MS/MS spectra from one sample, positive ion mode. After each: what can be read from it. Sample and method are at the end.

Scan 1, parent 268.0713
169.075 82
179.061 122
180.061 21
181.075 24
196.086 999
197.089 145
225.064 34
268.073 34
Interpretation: Ion formula probably C14H10N3O3+. Eluted at 4.6 min.

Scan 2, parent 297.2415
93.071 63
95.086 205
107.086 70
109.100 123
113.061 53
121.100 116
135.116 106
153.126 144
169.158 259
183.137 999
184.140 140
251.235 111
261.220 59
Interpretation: Ion C18H33O3+, likely [M+H]+ of C18H32O3; structure open. Eluted at 8.8 min.

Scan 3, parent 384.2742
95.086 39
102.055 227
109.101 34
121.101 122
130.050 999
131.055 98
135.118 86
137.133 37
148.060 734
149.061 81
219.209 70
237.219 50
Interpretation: Assigned ions: 148.060 C5H10NO4+, 130.050 C5H8NO3+, 121.101 C9H13+, 102.055 C4H8NO2+. Tentatively the lipid FA 16:1 amide of glutamic acid (C21H37NO5, [M+H]+). Eluted at 8.3 min.

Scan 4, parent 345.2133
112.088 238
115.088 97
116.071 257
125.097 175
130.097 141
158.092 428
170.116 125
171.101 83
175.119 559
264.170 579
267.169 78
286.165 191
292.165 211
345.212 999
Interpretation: Fragment formulas: 264.170 C14H22N3O2+, 175.119 C6H15N4O2+, 158.092 C6H12N3O2+, 116.071 C5H10NO2+. Ion C15H29N4O5+, likely [M+H]+ of C15H28N4O5; structure open. Class: Carboxylic acids and derivatives. Eluted at 4.0 min.
Structure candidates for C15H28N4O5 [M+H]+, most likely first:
  N=C(N)NCCCC(NC(=O)CCCCCCCC(=O)O)C(=O)O (in silico) 21%
  not listed 79%

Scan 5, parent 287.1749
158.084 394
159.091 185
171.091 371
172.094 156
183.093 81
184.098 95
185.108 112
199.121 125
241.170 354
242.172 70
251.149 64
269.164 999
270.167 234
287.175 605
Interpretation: Fragments: 269.164 C17H21N2O+, 241.170 C16H21N2+, 185.108 C12H13N2+, 171.091 C11H11N2+, 159.091 C10H11N2+. Ion C17H23N2O2+, likely [M+H]+ of C17H22N2O2; structure open. Eluted at 5.7 min.

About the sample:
Study organism: Homo sapiens
Mass spectrometer: maXis
Title: Mattress Dust
Tags: asthma
